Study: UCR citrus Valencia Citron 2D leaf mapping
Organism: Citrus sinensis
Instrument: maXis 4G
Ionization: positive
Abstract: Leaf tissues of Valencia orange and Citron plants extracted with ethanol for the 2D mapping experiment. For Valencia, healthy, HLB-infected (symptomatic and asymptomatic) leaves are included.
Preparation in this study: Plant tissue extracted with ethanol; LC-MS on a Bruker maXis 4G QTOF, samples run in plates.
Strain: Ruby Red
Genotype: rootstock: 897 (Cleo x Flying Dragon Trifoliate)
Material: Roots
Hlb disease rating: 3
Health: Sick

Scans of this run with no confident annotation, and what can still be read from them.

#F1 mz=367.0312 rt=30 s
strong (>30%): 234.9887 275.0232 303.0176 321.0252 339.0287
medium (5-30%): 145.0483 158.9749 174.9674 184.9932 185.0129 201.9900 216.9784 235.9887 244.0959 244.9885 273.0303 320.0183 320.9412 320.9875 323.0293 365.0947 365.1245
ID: Losses from the precursor: CH2O2 to 321.0252, C2H6O to 320.9875, C5H8O4 to 234.9887.

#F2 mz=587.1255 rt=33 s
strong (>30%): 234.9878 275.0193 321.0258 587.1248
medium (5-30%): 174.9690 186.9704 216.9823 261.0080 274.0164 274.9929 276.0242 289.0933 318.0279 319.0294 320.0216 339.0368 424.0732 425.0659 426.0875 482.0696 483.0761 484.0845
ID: Ranked ion formulas (unconfirmed): C25H31O12S2+ 0.40.

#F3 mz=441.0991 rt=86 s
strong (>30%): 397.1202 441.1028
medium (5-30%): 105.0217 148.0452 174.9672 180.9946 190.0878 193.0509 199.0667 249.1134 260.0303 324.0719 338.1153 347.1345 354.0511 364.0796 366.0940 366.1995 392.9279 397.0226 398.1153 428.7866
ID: Best ion formula, uncertain: C17H22NaO12+. A better scan would help confirm this.

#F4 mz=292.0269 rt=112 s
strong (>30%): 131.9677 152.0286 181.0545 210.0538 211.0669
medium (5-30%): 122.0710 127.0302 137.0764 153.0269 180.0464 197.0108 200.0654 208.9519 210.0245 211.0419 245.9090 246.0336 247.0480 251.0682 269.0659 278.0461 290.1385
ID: Ion formula C8H11ClN5O3S+; adduct and structure open. Likely class: Azoles.
Fragment ions: 122.0710 = C6H8N3+ | 131.9677 = C4H3ClNS+ | 181.0545 = C7H9N4S+ | 210.0538 = C8H9ClN5+ (loss of H2O3S)

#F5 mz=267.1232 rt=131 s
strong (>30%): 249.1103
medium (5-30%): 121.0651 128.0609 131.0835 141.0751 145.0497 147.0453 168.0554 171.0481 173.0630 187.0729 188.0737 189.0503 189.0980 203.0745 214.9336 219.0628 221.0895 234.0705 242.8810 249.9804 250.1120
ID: Best ion formula, uncertain: C14H19O5+.
Fragment ions: 121.0651 = C8H9O+ | 145.0497 = C6H9O4+ | 147.0453 = C9H7O2+ | 249.1103 = C14H17O4+ (loss of H2O)

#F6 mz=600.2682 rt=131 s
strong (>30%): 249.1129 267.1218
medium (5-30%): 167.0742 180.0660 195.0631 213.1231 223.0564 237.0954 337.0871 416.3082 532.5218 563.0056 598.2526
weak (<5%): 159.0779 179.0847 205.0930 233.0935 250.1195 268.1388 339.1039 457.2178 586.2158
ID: Likely Lyoniresinol 9'-glucoside, COc1cc(C2c3c(cc(OC)c(O)c3OC)CC(CO)C2COC2OC(CO)C(O)C(O)C2O)cc(OC)c1O or a close isomer (C28H38O13, [M+NH4]+).
Fragment ions: 179.0847 = C14H11+ | 180.0660 = C9H10NO3+ | 237.0954 = C9H17O7+ | 249.1129 = C14H17O4+ | 267.1218 = C14H19O5+ | 268.1388 = C10H22NO7+ | 457.2178 = C26H33O7+
Structure candidates for C28H38O13 [M+NH4]+, most likely first: 0.34 Lyoniresinol 9'-glucoside, COc1cc(C2c3c(cc(OC)c(O)c3OC)CC(CO)C2COC2OC(CO)C(O)C(O)C2O)cc(OC)c1O | 0.08 COc1cc(C2c3c(cc(OC)c(OC)c3O)CC(COC3OC(CO)C(O)C(O)C3O)C2CO)cc(O)c1OC | 0.07 COc1cc(C2c3c(cc(OC)c(OC)c3O)CC(CO)C2COC2OC(CO)C(O)C(O)C2O)cc(OC)c1O | 0.51 none of these

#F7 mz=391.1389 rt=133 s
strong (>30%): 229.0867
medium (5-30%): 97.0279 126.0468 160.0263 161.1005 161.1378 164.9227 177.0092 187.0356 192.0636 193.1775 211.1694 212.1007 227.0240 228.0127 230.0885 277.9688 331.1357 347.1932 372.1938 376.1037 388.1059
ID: Ion C20H23O8+, likely [M+H]+ of C20H22O8; structure open.
Fragment ions: 97.0279 = C5H5O2+ | 229.0867 = C14H13O3+

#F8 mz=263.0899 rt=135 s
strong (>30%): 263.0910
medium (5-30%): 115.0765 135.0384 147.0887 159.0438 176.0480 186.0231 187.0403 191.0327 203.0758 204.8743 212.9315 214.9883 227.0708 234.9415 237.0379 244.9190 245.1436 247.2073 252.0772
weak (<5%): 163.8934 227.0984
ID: Best ion formula, uncertain: C14H15O5+. This ion alone may not settle the call.
